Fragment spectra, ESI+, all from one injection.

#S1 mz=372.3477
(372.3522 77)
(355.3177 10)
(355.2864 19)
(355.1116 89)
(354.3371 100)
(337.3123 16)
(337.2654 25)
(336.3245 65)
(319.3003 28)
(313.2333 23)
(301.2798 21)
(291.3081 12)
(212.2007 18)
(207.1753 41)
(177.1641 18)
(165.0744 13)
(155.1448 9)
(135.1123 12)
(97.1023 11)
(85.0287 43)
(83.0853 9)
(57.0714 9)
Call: Ion formula probably C22H46NO3+. Elutes at 1.3 min.
Fragment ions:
  83.0853 = C6H11+
  85.0287 = C4H5O2+
  97.1023 = C7H13+
  177.1641 = C13H21+ (C9H25NO3 lost)
  212.2007 = C13H26NO+ (C9H20O2 lost)
  319.3003 = C22H39O+ (2 H2O + NH3 lost)
  336.3245 = C22H42NO+ (2 H2O lost)
  337.3123 = C22H41O2+ (H2O + NH3 lost)
  354.3371 = C22H44NO2+ (H2O lost)

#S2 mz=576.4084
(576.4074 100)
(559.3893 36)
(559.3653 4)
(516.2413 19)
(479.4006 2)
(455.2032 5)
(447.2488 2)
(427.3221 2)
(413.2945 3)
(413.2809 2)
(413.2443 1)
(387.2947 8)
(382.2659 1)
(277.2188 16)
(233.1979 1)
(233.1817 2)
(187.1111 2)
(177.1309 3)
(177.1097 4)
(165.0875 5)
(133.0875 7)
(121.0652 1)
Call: Ion formula C30H58NO9+; adduct and structure open. A better scan would help confirm this. Elutes at 1.2 min.

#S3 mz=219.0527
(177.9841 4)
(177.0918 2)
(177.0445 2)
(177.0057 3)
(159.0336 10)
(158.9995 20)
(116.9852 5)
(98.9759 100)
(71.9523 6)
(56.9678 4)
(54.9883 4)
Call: Reads as metal adduct ion. Elutes at 1.3 min.

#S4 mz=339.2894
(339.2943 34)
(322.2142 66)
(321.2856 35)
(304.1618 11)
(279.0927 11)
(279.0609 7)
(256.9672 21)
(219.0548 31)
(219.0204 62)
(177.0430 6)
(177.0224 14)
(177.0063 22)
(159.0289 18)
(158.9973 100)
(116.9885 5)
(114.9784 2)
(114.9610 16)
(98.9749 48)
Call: Ion formula probably C21H39O3+. A better scan would help confirm this. Much of the strong signal is not assigned to this ion. Elutes at 1.4 min.

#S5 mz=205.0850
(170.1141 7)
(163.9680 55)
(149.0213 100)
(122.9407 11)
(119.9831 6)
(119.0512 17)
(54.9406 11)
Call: Ion formula C12H13O3+; adduct and structure open. A better scan would help confirm this. Much of the strong signal is not assigned to this ion. Elutes at 1.2 min.

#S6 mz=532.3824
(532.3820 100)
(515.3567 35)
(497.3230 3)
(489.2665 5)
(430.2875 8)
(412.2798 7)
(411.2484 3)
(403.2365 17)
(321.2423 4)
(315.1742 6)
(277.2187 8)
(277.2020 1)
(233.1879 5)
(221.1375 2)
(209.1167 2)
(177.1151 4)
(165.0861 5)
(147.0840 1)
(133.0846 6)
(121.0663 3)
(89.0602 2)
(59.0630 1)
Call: Ion formula probably C28H54NO8+. A better scan would help confirm this. Elutes at 1.2 min.

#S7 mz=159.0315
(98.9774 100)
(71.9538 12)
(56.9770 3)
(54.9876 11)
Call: Reads as inorganic or metal-containing ion. Elutes at 1.4 min.

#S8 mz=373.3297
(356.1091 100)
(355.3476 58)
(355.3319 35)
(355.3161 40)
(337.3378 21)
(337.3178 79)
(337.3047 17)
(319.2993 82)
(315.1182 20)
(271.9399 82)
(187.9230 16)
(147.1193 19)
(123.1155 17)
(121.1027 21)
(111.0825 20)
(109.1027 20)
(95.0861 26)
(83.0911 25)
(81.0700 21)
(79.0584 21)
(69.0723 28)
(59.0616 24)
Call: Ion formula probably C22H45O4+. Elutes at 1.3 min.

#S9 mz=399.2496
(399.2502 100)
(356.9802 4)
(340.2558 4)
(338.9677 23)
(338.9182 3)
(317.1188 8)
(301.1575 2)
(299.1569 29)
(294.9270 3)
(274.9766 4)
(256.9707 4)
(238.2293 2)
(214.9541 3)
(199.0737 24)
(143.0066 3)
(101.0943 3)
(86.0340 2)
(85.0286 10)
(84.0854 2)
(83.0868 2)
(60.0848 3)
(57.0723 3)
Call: Ion formula C18H40O7P+; adduct and structure open. Elutes at 1.2 min.

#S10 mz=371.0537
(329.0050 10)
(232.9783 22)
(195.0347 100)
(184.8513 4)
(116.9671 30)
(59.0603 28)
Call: Reads as metal adduct ion. A better scan would help confirm this. Elutes at 1.4 min.

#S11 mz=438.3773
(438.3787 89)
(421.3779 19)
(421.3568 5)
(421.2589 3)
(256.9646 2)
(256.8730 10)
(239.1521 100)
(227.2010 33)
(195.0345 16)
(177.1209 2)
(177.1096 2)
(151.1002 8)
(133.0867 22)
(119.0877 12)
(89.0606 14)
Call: Ion C23H52NO6+, likely [M+NH4]+ of C23H48O6; structure open. Elutes at 1.3 min.

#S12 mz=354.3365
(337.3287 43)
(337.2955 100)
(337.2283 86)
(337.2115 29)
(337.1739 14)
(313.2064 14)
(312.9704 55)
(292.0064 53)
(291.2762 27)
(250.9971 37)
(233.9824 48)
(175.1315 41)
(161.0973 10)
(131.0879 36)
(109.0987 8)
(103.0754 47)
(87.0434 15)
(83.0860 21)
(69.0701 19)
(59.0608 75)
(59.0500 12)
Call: Fragments with one fitting formula: 87.0434 C4H7O2+, 83.0860 C6H11+, 69.0701 C5H9+, 59.0608 C2H7N2+, 59.0500 C3H7O+. Formula: undetermined. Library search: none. Elutes at 1.4 min.

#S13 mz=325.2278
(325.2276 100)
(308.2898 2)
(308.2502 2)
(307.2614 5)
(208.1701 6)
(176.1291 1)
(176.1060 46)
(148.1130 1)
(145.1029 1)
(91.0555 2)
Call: Candidate ion formulas, none certain: C21H29N2O+ 0.30. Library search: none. Elutes at 1.3 min.

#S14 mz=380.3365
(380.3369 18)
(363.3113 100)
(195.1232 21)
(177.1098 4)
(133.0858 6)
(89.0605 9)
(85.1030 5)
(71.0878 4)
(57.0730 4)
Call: [M+NH4]+ of C20H42O5; probably 3,6,9,12-Tetraoxatetracosan-1-ol, CCCCCCCCCCCCOCCOCCOCCOCCO or a near isomer. Elutes at 1.6 min.
Fragment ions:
  195.1232 = C8H19O5+ (C12H27N lost)
  363.3113 = C20H43O5+ (NH3 lost)
  380.3369 = C20H46NO5+ (precursor)
Structure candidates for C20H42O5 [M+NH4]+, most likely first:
  75% 3,6,9,12-Tetraoxatetracosan-1-ol, CCCCCCCCCCCCOCCOCCOCCOCCO
  3% 2-[2-[2-[2-(9-methylundecoxy)ethoxy]ethoxy]ethoxy]ethanol, CCC(C)CCCCCCCCOCCOCCOCCOCCO
  3% 2-[2-[2-[2-(10-methylundecoxy)ethoxy]ethoxy]ethoxy]ethanol, CC(C)CCCCCCCCCOCCOCCOCCOCCO
  19% other

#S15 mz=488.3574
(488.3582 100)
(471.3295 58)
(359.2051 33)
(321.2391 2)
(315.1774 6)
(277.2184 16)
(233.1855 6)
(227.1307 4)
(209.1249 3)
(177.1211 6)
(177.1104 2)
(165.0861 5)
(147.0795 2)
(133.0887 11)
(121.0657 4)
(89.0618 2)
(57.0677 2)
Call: Likely CC(C)(C)CC(C)(C)c1ccc(OCCOCCOCCOCCOCCOCCO)cc1 (C26H46O7, [M+NH4]+). Elutes at 1.2 min.
Fragment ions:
  121.0657 = C8H9O+
  359.2051 = C18H31O7+ (piece *c1ccc(OCCOCCOCCOCCOCCOCCO)cc1)
  471.3295 = C26H47O7+ (NH3 lost)
  488.3582 = C26H50NO7+ (precursor)
Structure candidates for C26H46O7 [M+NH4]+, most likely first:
  78% CC(C)(C)CC(C)(C)c1ccc(OCCOCCOCCOCCOCCOCCO)cc1
  22% other

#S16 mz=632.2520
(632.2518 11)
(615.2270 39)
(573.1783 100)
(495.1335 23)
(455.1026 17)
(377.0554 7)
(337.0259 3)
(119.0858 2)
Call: Mass differences fit NH3 to 615.2270. Candidate ion formulas, none certain: C28H42NO15+ 0.63; C41H34N3O4+ 0.16. If right, neutral C28H38O15, [M+NH4]+. Under C28H42NO15+: peaks explained: 615.2270 C28H39O15+, 573.1783 C25H33O15+, 495.1335 C19H27O15+, 455.1026 C16H23O15+, 377.0554 C10H17O15+. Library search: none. Elutes at 1.2 min.

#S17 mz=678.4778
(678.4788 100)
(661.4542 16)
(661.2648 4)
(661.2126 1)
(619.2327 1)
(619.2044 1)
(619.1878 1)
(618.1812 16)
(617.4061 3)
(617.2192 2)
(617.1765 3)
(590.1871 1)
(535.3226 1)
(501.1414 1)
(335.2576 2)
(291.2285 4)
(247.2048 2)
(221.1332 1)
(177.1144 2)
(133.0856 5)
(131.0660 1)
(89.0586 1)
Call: Ion formula probably C35H68NO11+. A better scan would help confirm this. Elutes at 1.4 min.

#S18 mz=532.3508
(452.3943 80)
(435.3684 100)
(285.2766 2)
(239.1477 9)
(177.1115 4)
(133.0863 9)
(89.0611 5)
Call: [M+NH4]+ of C24H50O9S; a weak lead is CCCCCCCCCCCCCCOCCOCCOCCOCCOCCOS(=O)(=O)O or something close to it. Elutes at 1.5 min.
Fragment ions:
  133.0863 = C6H13O3+
  435.3684 = C24H51O6+ (H3NO3S lost)
Structure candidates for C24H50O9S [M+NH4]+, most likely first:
  55% CCCCCCCCCCCCCCOCCOCCOCCOCCOCCOS(=O)(=O)O
  45% other

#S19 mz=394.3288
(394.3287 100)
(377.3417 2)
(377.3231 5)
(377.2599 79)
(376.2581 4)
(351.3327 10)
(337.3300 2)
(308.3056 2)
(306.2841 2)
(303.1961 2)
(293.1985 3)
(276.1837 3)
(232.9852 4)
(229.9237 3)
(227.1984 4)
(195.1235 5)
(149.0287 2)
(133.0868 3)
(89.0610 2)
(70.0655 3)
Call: Ion formula probably C22H45NNaO3+. This ion alone may not settle the call. Elutes at 1.4 min.

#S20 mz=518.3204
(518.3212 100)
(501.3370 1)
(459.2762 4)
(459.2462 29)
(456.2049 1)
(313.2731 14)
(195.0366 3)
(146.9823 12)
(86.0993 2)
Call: Tentatively the lipid LPC 16:0 (C24H50NO7P, [M+Na]+). Elutes at 1.4 min.
Fragment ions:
  146.9823 = C2H5NaO4P+
  313.2731 = C19H37O3+
  459.2462 = C21H41NaO7P+ (C3H9N lost)
  518.3212 = C24H50NNaO7P+ (precursor)

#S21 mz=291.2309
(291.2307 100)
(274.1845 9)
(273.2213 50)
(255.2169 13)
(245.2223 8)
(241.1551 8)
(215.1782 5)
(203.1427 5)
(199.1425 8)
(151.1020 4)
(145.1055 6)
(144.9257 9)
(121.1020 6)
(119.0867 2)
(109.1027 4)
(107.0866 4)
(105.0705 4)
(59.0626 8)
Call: Ion formula C19H31O2+; adduct and structure open. Elutes at 1.3 min.

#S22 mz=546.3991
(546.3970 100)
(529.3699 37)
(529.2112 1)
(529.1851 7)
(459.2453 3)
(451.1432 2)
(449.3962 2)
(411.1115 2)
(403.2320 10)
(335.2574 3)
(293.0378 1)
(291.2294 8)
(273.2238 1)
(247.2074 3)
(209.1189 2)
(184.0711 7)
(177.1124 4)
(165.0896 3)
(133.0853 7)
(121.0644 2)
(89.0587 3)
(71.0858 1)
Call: Ion formula probably C29H56NO8+. A better scan would help confirm this. Elutes at 1.4 min.

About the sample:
Organism or sample type: Mus musculus
Run details: method: positive ion mode; health: control; material: Sciatic Nerve; genotype: db/m control
Data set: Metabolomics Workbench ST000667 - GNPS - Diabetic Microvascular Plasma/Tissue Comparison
